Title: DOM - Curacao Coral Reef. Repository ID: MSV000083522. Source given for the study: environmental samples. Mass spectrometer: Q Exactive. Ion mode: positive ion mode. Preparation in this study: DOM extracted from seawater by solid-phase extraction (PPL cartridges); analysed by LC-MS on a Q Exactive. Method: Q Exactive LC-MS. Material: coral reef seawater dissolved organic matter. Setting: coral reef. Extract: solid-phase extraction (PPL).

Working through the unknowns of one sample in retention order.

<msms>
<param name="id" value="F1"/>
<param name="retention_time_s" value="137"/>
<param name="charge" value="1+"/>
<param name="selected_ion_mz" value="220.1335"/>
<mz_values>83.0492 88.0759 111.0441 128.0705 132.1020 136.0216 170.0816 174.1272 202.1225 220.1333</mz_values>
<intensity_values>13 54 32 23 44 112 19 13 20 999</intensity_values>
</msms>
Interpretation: Likely formula C13H17NO2 ([M+H]+, ion C13H18NO2+).
Peak formulas, by exact mass: 220.1333 = precursor; 202.1225 = C13H16NO+ (loss of H2O); 174.1272 = C12H16N+ (loss of CH2O2); 132.1020 = C6H14NO2+ (loss of C7H4); 128.0705 = C6H10NO2+ (loss of C7H8); 111.0441 = C6H7O2+ (loss of C7H11N); 88.0759 = C4H10NO+ (loss of C9H8O); 83.0492 = C5H7O+ (loss of C8H11NO)

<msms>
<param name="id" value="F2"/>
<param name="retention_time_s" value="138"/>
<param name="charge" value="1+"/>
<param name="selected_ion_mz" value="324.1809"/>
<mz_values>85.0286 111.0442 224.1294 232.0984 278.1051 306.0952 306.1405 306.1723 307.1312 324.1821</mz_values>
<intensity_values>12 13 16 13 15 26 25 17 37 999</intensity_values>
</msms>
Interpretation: Tentative composition C17H26NO5+.

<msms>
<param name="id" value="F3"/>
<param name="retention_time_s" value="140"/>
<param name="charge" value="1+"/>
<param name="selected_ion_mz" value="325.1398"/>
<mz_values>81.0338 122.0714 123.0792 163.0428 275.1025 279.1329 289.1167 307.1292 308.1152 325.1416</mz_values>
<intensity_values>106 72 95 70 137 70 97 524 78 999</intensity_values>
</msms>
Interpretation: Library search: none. Candidate ion formulas, none certain: C15H21N2O6+, score 0.96. Top candidate: [M+H]+ of C15H20N2O6. Under C15H21N2O6+: assigned ions: 307.1292 C15H19N2O5+, 275.1025 C14H15N2O4+, 81.0338 C5H5O+. Neutral losses: H2O to 307.1292, CH2O2 to 279.1329.

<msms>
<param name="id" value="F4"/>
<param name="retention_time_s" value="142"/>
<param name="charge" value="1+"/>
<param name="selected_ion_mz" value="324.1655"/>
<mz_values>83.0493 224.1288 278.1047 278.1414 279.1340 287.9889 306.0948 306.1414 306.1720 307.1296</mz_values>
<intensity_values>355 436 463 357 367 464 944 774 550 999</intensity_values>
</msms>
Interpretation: The ion is C13H26NO8+. This ion alone may not settle the call.

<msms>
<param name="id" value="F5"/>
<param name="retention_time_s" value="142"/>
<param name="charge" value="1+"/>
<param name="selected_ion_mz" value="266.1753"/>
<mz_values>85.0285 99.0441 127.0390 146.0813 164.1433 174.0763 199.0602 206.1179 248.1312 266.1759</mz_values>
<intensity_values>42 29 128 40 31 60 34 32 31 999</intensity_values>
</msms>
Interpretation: [M+H]+ of C15H23NO3; best candidate, uncertain: Etilefrine pivalate, CCNCC(O)c1cccc(OC(=O)C(C)(C)C)c1. A better scan would help confirm this.
Peak formulas, by exact mass: 266.1759 = precursor; 206.1179 = C12H16NO2+ (loss of C3H8O); 164.1433 = C11H18N+ (loss of C4H6O3); 146.0813 = C6H12NO3+ (loss of C9H12); 127.0390 = C6H7O3+ (loss of C9H17N); 99.0441 = C5H7O2+ (loss of C10H17NO); 85.0285 = C4H5O2+ (loss of C11H19NO)
Possible structures for C15H23NO3 [M+H]+ (probability): Etilefrine pivalate, CCNCC(O)c1cccc(OC(=O)C(C)(C)C)c1 58%; not listed 42%

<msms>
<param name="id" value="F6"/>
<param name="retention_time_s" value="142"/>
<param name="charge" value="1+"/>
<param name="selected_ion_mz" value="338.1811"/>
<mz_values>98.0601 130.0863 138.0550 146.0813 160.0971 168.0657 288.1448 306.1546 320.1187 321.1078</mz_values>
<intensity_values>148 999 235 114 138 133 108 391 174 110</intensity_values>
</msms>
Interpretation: Likely formula C14H27NO8 ([M+H]+, ion C14H28NO8+).
Peak formulas, by exact mass: 306.1546 = C13H24NO7+ (loss of CH4O); 288.1448 = C13H22NO6+ (loss of CH6O2); 168.0657 = C8H10NO3+ (loss of C6H18O5); 160.0971 = C7H14NO3+ (loss of C7H14O5); 146.0813 = C6H12NO3+ (loss of C8H16O5); 138.0550 = C7H8NO2+; 130.0863 = C6H12NO2+; 98.0601 = C5H8NO+

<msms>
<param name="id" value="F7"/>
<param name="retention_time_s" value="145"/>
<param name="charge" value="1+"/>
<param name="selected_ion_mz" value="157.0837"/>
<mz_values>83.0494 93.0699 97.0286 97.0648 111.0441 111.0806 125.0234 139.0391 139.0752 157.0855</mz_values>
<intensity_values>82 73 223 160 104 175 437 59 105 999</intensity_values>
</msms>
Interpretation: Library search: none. No formula scored well. Small ions: 111.0441 C6H7O2+, 97.0286 C5H5O2+, 83.0494 C5H7O+.

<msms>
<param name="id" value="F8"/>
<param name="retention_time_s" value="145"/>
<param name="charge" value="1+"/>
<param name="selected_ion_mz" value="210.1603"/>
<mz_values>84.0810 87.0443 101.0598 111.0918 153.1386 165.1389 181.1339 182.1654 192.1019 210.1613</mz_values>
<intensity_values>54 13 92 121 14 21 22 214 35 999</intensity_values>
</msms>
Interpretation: Likely formula C11H19N3O ([M+H]+, ion C11H20N3O+). Class: Carboxylic acids and derivatives.
Peak formulas, by exact mass: 210.1613 = precursor; 182.1654 = C10H20N3+ (loss of CO); 181.1339 = C10H17N2O+ (loss of CH3N); 165.1389 = C10H17N2+ (loss of CH3NO); 153.1386 = C9H17N2+ (loss of C2H3NO); 111.0918 = C6H11N2+ (loss of C5H9NO); 84.0810 = C5H10N+ (loss of C6H10N2O)

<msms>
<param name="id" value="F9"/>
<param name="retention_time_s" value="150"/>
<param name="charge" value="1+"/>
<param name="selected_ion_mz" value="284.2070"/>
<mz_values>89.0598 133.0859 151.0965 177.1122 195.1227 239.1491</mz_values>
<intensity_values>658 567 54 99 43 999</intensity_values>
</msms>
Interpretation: [M+NH4]+ of C12H26O6; best candidate, uncertain: 3,6,9,12,15-Pentaoxaheptadecan-1-ol, CCOCCOCCOCCOCCOCCO. Class: Organooxygen compounds.
Peak formulas, by exact mass: 239.1491 = C10H23O6+ (loss of C2H7N); 195.1227 = C8H19O5+ (loss of C4H11NO); 151.0965 = C6H15O4+ (loss of C6H15NO2); 133.0859 = C6H13O3+ (loss of C6H17NO3); 89.0598 = C4H9O2+ (loss of C8H21NO4)
Possible structures for C12H26O6 [M+NH4]+ (probability): 3,6,9,12,15-Pentaoxaheptadecan-1-ol, CCOCCOCCOCCOCCOCCO 55%; not listed 45%

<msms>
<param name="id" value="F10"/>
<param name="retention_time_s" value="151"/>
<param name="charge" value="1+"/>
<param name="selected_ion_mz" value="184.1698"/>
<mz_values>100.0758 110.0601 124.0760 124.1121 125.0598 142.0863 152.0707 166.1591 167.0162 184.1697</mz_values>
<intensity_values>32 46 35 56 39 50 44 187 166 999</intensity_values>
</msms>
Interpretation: Likely formula C11H21NO ([M+H]+, ion C11H22NO+).

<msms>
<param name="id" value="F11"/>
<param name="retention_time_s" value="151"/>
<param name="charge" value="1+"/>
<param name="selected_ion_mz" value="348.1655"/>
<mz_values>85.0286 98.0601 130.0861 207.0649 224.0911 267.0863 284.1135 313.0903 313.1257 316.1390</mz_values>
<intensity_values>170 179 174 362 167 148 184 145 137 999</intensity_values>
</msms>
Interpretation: Likely formula C15H25NO8 ([M+H]+, ion C15H26NO8+).
Peak formulas, by exact mass: 316.1390 = C14H22NO7+ (loss of CH4O); 284.1135 = C13H18NO6+ (loss of C2H8O2); 267.0863 = C13H15O6+ (loss of C2H11NO2); 130.0861 = C6H12NO2+; 98.0601 = C5H8NO+; 85.0286 = C4H5O2+

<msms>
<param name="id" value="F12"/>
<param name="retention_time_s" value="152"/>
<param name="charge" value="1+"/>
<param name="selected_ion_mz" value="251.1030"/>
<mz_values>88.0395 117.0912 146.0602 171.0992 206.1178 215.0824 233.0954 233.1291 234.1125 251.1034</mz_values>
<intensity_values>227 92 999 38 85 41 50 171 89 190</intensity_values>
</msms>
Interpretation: Likely formula C12H14N2O4 ([M+H]+, ion C12H15N2O4+).
Peak formulas, by exact mass: 251.1034 = precursor; 215.0824 = C12H11N2O2+ (loss of 2 H2O); 146.0602 = C9H8NO+ (loss of C3H7NO3); 88.0395 = C3H6NO2+ (loss of C9H9NO2)
Possible structures for C12H14N2O4 [M+H]+ (probability): COC(=O)C(N)CC1(O)C(=O)Nc2ccccc21 (in silico) 10%; not listed 90%

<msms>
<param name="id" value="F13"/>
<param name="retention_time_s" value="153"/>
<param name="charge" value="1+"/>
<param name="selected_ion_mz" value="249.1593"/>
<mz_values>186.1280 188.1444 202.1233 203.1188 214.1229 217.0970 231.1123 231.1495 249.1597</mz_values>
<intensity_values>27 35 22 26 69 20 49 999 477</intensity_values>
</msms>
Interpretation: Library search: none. Candidate ion formulas, none certain: C14H21N2O2+, score 0.84. Top candidate: [M+H]+ of C14H20N2O2. Under C14H21N2O2+: assigned ions: 231.1495 C14H19N2O+, 214.1229 C14H16NO+. Neutral losses: H2O to 231.1495.

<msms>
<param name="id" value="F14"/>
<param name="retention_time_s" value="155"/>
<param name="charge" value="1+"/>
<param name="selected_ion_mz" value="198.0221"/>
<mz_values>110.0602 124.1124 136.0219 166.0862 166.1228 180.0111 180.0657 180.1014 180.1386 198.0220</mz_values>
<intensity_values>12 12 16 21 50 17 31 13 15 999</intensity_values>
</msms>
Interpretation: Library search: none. No formula scored well. Neutral losses: H2O to 180.0111. Small ions: 110.0602 C6H8NO+.

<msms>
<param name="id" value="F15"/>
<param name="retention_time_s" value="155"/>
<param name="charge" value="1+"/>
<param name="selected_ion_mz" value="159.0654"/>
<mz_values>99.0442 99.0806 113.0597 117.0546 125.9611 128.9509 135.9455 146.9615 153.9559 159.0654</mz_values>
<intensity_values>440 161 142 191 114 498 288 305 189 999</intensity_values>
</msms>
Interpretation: Likely formula C7H10O4 ([M+H]+, ion C7H11O4+).

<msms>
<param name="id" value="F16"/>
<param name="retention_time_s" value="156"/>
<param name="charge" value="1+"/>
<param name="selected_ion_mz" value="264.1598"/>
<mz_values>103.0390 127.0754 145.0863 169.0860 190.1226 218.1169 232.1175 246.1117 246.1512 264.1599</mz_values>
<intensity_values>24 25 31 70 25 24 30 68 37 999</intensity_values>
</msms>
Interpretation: Likely formula C15H21NO3 ([M+H]+, ion C15H22NO3+).
Peak formulas, by exact mass: 264.1599 = precursor; 218.1169 = C13H16NO2+ (loss of C2H6O); 190.1226 = C12H16NO+ (loss of C3H6O2); 169.0860 = C9H13O3+ (loss of C6H9N); 145.0863 = C7H13O3+ (loss of C8H9N); 127.0754 = C7H11O2+ (loss of C8H11NO); 103.0390 = C4H7O3+ (loss of C11H15N)

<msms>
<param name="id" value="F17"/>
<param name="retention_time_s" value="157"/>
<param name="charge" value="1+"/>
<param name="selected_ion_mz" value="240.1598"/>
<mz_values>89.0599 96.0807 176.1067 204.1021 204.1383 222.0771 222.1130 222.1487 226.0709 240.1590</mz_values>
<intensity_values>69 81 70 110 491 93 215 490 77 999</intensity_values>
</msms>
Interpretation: Likely formula C13H21NO3 ([M+H]+, ion C13H22NO3+).
Peak formulas, by exact mass: 240.1590 = precursor; 222.1487 = C13H20NO2+ (loss of H2O); 204.1383 = C13H18NO+ (loss of 2 H2O); 176.1067 = C11H14NO+ (loss of C2H8O2); 96.0807 = C6H10N+ (loss of C7H12O3)

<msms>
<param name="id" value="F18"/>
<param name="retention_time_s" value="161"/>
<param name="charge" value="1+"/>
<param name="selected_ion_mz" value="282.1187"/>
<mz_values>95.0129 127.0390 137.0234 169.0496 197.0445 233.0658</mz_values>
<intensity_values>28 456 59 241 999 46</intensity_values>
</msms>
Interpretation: Likely formula C10H16O8 ([M+NH4]+, ion C10H20NO8+).
Peak formulas, by exact mass: 233.0658 = C9H13O7+ (loss of CH7NO); 197.0445 = C9H9O5+ (loss of CH11NO3); 169.0496 = C8H9O4+ (loss of C2H11NO4); 137.0234 = C7H5O3+ (loss of C3H15NO5); 127.0390 = C6H7O3+ (loss of C4H13NO5)

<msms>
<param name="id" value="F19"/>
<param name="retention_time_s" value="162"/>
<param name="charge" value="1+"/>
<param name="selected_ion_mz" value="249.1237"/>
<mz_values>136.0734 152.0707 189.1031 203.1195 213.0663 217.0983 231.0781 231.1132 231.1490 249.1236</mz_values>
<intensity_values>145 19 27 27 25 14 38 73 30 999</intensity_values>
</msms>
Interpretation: Tentative composition C13H17N2O3+.

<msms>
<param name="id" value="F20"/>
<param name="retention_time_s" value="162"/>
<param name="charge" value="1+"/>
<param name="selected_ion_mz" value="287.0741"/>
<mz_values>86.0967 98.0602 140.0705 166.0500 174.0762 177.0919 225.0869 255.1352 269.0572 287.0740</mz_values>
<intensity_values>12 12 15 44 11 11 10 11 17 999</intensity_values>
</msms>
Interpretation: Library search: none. No formula scored well. Small ions: 140.0705 C7H10NO2+, 98.0602 C5H8NO+, 86.0967 C5H12N+. Possible markers: 86.0967 (leucine or isoleucine immonium).

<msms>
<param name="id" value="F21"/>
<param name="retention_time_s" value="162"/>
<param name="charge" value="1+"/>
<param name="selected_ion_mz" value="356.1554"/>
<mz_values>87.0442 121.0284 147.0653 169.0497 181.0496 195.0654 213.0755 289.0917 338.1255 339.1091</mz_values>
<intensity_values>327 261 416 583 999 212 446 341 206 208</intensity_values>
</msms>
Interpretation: Tentative composition C13H26NO10+. A better scan would help confirm this.
Peak formulas, by exact mass: 289.0917 = C12H17O8+ (loss of CH9NO2); 213.0755 = C10H13O5+ (loss of C3H13NO5); 195.0654 = C10H11O4+ (loss of C3H15NO6); 181.0496 = C9H9O4+ (loss of C4H17NO6); 169.0497 = C8H9O4+ (loss of C5H17NO6); 147.0653 = C6H11O4+; 121.0284 = C7H5O2+; 87.0442 = C4H7O2+

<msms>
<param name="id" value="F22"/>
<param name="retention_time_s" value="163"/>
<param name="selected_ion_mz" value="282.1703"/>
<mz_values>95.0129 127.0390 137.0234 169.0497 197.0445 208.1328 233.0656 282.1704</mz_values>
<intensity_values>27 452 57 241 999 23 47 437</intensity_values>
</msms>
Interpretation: The ion is C15H24NO4+.

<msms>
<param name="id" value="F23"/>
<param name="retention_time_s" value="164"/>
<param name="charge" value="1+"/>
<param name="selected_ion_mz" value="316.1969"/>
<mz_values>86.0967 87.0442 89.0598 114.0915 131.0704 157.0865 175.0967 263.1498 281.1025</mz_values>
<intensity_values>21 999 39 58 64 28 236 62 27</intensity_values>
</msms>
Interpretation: Tentative composition C12H30NO8+.
Peak formulas, by exact mass: 263.1498 = C12H23O6+ (loss of 2 H2O + NH3); 131.0704 = C6H11O3+ (loss of C6H19NO5); 87.0442 = C4H7O2+

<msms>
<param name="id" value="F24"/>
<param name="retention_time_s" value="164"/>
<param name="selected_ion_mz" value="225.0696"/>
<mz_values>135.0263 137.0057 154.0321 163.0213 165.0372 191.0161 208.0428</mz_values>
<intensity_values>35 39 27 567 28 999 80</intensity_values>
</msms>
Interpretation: Tentative composition C10H13N2O2S+. Much of the strong signal is not assigned to this ion.

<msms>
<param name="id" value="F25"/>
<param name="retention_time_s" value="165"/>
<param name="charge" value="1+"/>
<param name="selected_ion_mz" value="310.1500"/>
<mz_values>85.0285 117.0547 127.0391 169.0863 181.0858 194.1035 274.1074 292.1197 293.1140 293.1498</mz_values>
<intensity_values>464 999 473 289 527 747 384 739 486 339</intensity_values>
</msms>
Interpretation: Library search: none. No formula scored well. Small ions: 117.0547 C5H9O3+, 85.0285 C4H5O2+.

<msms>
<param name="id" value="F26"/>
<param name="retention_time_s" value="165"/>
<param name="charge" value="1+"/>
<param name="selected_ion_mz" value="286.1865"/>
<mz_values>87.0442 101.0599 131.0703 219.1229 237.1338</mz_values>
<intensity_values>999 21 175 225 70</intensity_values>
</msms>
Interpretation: Likely formula C11H24O7 ([M+NH4]+, ion C11H28NO7+).
Peak formulas, by exact mass: 237.1338 = C10H21O6+ (loss of CH7NO); 219.1229 = C10H19O5+ (loss of CH9NO2); 131.0703 = C6H11O3+ (loss of C5H17NO4); 87.0442 = C4H7O2+ (loss of C7H21NO5)
Possible structures for C11H24O7 [M+NH4]+ (probability): COC(O)COCCOCCOCCOCCO 15%; not listed 85%

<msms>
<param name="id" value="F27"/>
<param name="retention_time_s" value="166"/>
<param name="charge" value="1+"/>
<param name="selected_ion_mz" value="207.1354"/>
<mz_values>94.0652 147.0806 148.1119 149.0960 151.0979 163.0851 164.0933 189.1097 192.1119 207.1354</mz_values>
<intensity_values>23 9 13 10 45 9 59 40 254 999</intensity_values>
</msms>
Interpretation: Tentative composition C9H15N6+.
Peak formulas, by exact mass: 207.1354 = precursor; 192.1119 = C8H12N6+•; 164.0933 = C7H10N5+ (loss of C2H5N); 151.0979 = C7H11N4+ (loss of C2H4N2); 94.0652 = C6H8N+ (loss of C3H7N5)

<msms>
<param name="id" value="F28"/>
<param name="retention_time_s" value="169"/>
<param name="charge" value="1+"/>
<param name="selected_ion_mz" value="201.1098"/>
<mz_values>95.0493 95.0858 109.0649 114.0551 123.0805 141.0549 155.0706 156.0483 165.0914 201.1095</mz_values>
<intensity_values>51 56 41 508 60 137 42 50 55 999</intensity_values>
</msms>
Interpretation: Tentative composition C8H18NaO4+. This ion alone may not settle the call.

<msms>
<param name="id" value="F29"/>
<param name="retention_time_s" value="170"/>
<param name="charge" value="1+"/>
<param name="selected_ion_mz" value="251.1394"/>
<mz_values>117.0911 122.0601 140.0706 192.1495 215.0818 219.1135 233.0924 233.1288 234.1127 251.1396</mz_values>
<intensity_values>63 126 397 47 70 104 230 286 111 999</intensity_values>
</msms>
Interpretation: Likely formula C13H18N2O3 ([M+H]+, ion C13H19N2O3+).
Peak formulas, by exact mass: 251.1396 = precursor; 234.1127 = C13H16NO3+ (loss of NH3); 233.1288 = C13H17N2O2+ (loss of H2O); 219.1135 = C12H15N2O2+ (loss of CH4O); 140.0706 = C7H10NO2+ (loss of C6H9NO); 122.0601 = C7H8NO+ (loss of C6H11NO2); 117.0911 = C6H13O2+ (loss of C7H6N2O)
Possible structures for C13H18N2O3 [M+H]+ (probability): Cladosin C (major tautomer), CC(C)=C1NC(=O)C(C(=N)C=CCC(C)O)=C1O 14%; not listed 86%

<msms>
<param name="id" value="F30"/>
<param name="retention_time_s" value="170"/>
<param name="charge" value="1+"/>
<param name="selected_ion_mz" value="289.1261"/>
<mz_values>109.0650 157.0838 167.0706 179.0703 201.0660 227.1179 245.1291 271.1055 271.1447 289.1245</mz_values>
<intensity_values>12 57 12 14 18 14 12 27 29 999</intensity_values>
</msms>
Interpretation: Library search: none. No formula scored well. Neutral losses: C5H8O4 to 157.0838. Small ions: 109.0650 C7H9O+.

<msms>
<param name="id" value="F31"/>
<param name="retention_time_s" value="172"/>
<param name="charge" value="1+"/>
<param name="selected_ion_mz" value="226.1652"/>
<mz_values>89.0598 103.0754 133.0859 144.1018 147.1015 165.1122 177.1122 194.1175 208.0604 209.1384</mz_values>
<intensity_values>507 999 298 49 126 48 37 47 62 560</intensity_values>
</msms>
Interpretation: [M+NH4]+ of C9H20O5, probably COCCOCCOCCOCCO.
Peak formulas, by exact mass: 209.1384 = C9H21O5+ (loss of NH3); 165.1122 = C7H17O4+ (loss of C2H7NO); 147.1015 = C7H15O3+ (piece *CCOCCOCCOC); 133.0859 = C6H13O3+ (loss of C3H11NO2); 103.0754 = C5H11O2+ (piece *CCOCCOC); 89.0598 = C4H9O2+ (loss of C5H15NO3)
Possible structures for C9H20O5 [M+NH4]+ (probability): COCCOCCOCCOCCO 81%; not listed 19%

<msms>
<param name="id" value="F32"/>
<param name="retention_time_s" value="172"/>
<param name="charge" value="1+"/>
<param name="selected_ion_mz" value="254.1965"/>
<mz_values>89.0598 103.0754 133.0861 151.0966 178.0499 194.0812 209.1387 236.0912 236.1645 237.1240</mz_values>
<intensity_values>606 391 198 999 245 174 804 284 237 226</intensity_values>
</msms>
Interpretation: Likely formula C11H24O5 ([M+NH4]+, ion C11H28NO5+).
Peak formulas, by exact mass: 209.1387 = C9H21O5+ (loss of C2H7N); 151.0966 = C6H15O4+ (loss of C5H13NO); 133.0861 = C6H13O3+ (loss of C5H15NO2); 103.0754 = C5H11O2+ (loss of C6H17NO3); 89.0598 = C4H9O2+ (loss of C7H19NO3)

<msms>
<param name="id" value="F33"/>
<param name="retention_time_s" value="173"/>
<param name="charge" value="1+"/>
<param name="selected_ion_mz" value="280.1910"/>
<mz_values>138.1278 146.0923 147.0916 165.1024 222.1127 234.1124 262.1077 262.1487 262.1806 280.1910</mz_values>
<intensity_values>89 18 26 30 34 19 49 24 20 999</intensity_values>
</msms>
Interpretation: Tentative composition C16H26NO3+.

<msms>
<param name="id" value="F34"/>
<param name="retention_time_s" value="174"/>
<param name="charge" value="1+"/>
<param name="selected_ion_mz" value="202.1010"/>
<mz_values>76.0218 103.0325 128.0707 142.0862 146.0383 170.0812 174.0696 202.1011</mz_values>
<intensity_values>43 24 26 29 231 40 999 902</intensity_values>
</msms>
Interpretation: Likely formula C8H15N3OS ([M+H]+, ion C8H16N3OS+).
Peak formulas, by exact mass: 202.1011 = precursor; 174.0696 = C6H12N3OS+ (loss of C2H4); 146.0383 = C4H8N3OS+ (loss of C4H8); 76.0218 = C2H6NS+ (loss of C6H10N2O)
Possible structures for C8H15N3OS [M+H]+ (probability): CCN=c1sn(CC)c(=O)n1CC (in silico) 7%; CCn1c(=O)n(CC)n(CC)c1=S (in silico) 4%; not listed 89%
